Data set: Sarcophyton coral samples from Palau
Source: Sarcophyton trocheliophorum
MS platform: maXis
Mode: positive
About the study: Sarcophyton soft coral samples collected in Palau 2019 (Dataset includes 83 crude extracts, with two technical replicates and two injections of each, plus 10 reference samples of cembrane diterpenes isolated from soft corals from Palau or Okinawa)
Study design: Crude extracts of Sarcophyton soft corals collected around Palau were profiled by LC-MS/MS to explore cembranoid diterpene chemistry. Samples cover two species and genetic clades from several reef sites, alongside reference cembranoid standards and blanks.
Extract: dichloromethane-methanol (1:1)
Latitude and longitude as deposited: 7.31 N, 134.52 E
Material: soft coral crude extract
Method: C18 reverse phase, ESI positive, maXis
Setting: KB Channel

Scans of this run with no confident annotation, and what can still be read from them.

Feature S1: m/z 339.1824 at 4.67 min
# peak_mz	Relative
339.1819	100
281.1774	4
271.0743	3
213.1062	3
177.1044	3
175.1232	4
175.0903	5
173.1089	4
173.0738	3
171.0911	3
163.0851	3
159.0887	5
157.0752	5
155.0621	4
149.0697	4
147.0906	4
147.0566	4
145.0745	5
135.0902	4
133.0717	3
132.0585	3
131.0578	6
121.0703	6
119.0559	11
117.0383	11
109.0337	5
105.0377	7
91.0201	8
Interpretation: The ion is C18H27O6+. May be an in-source fragment.

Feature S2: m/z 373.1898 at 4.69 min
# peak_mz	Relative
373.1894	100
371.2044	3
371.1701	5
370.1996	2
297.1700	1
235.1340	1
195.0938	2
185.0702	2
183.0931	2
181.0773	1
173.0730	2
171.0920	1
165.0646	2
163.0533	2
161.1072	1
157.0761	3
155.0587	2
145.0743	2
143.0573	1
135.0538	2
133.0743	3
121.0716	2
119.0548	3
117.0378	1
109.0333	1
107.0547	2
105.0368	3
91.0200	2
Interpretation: Low-mass fragments fit 161.1072 C10H13N2+. No formula scored well. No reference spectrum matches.

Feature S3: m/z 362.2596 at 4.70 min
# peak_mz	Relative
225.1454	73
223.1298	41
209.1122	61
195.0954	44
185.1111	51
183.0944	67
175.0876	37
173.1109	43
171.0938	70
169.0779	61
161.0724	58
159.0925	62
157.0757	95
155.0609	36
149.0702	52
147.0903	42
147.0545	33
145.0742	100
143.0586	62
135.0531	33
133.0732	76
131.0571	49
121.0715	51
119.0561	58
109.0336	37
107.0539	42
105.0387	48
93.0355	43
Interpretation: Low-mass fragments fit 155.0609 C10H7N2+. No formula scored well. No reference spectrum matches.

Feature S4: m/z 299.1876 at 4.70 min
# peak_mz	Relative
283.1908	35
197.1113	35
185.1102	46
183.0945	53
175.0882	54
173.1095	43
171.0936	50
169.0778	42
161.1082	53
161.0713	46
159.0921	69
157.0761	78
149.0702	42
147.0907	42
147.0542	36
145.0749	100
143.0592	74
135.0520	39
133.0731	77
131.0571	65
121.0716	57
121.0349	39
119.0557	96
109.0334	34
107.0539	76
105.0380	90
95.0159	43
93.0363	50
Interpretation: No formula scored well. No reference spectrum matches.

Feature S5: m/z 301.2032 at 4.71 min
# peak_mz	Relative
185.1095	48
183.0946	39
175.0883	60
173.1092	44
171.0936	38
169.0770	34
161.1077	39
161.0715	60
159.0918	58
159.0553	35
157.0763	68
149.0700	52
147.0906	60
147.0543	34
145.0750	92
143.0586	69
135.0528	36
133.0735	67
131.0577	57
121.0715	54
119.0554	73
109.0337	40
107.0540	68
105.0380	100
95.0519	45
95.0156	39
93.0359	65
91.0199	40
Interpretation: Low-mass fragments fit 161.1077 C10H13N2+. No formula scored well. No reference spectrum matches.

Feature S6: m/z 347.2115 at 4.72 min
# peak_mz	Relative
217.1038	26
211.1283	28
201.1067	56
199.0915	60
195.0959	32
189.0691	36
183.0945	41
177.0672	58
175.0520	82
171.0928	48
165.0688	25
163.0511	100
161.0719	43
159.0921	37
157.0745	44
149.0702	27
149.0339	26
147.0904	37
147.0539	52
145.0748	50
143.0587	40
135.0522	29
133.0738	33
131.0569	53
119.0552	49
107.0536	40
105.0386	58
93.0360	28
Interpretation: No formula scored well. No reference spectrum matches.

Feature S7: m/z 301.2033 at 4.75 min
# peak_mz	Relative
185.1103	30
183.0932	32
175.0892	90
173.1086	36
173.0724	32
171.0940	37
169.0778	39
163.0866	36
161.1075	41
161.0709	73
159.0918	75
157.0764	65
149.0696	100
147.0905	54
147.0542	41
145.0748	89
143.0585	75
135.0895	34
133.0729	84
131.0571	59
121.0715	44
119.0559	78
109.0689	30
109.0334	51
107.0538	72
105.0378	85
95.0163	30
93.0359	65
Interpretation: Low-mass fragments fit 161.1075 C10H13N2+. No formula scored well. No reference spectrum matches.

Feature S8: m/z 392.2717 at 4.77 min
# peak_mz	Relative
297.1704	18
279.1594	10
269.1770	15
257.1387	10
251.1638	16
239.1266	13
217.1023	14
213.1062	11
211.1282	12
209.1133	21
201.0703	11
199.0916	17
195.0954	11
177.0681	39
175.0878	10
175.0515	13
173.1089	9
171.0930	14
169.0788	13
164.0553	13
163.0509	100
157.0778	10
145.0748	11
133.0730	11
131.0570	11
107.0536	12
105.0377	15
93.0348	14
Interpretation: No formula scored well. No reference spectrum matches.

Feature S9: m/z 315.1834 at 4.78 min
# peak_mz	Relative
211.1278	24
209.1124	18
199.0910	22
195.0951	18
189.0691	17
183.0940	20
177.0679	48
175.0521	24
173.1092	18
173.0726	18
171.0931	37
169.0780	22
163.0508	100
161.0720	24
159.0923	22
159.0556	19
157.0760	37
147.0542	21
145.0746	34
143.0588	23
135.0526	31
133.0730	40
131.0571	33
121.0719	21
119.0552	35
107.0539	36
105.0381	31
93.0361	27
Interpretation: No formula scored well. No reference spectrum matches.

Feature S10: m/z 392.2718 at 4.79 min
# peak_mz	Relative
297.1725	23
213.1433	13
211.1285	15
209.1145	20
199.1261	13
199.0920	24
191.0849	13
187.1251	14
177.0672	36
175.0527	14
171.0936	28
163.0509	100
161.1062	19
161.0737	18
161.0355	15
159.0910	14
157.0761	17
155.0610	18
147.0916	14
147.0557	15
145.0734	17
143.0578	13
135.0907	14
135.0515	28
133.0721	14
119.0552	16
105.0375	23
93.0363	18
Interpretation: No formula scored well. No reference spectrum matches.

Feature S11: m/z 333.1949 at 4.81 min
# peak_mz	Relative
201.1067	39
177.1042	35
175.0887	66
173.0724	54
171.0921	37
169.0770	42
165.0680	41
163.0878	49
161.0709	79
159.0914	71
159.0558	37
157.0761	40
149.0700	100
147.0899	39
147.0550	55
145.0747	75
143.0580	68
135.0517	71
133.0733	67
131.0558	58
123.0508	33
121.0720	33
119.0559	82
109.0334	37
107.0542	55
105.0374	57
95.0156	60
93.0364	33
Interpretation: No formula scored well. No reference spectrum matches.

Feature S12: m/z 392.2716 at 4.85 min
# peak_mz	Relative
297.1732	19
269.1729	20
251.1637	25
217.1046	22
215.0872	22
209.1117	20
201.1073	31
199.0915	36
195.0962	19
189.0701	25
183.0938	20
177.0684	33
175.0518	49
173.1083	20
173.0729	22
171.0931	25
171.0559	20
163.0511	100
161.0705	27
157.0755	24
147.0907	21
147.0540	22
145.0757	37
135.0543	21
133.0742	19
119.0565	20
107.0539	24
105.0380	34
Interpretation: Low-mass fragments fit 145.0757 C9H9N2+. No formula scored well. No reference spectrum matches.

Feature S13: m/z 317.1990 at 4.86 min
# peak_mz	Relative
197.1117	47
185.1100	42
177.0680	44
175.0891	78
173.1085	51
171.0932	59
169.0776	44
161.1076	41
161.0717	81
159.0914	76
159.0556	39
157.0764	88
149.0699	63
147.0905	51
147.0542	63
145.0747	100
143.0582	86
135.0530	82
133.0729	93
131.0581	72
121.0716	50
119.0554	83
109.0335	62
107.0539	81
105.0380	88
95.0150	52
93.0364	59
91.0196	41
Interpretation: Low-mass fragments fit 161.1076 C10H13N2+. No formula scored well. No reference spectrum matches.

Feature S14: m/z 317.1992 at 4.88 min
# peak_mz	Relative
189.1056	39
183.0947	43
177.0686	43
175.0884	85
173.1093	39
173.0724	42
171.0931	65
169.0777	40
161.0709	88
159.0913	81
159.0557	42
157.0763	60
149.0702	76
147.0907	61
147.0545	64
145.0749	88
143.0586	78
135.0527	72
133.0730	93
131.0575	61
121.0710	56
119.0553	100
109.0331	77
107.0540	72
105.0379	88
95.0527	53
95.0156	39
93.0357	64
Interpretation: No formula scored well. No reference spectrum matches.

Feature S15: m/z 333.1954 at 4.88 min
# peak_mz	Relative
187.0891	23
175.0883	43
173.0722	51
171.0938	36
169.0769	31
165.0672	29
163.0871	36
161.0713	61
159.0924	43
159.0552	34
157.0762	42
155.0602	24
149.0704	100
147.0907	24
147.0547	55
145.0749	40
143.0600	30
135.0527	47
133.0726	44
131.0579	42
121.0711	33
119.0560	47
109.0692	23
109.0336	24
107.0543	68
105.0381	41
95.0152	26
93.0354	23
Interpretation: No formula scored well. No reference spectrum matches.
